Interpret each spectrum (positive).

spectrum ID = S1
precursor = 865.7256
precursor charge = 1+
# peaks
67.0550, int 12 C5H7+
69.0707, int 10 C5H9+
74.0972, int 12
81.0705, int 19 C6H9+
88.1127, int 12
95.0861, int 17 C7H11+
109.1016, int 10 C8H13+
367.3360, int 16
399.3620, int 23
865.7257, int 100 C54H98NaO6+ precursor
ID: Likely formula C54H98O6 ([M+Na]+, ion C54H98NaO6+). Likely class: Glycerolipids. This scan alone may not settle the call. Confidence 0.87. Elutes at 773 s.

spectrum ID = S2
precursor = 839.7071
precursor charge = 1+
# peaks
59.0612, int 50
67.0550, int 9 C5H7+
69.0707, int 6 C5H9+
71.0862, int 9 C5H11+
81.0705, int 12 C6H9+
88.1126, int 8
95.0860, int 14 C7H11+
109.1015, int 7 C8H13+
184.0732, int 13
839.7090, int 100 C52H96NaO6+ precursor
ID: Tentative composition C52H96NaO6+. Confidence 0.52. Elutes at 773 s.

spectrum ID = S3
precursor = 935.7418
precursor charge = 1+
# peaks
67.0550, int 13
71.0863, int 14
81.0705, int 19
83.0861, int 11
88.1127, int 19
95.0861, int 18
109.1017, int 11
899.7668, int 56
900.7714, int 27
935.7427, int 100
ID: Mass differences fit HCl to 899.7668. Small ions: 109.1017 C8H13+, 95.0861 C7H11+, 88.1127 C5H14N+, 83.0861 C6H11+, 81.0705 C6H9+, 71.0863 C5H11+, 67.0550 C5H7+. Elutes at 774 s.

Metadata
Source: Homo sapiens
Study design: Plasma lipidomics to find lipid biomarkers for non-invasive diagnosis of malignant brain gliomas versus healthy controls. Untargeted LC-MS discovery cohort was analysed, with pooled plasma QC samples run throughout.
Extract: chloroform/methanol (2:1)
Material: plasma
Dataset: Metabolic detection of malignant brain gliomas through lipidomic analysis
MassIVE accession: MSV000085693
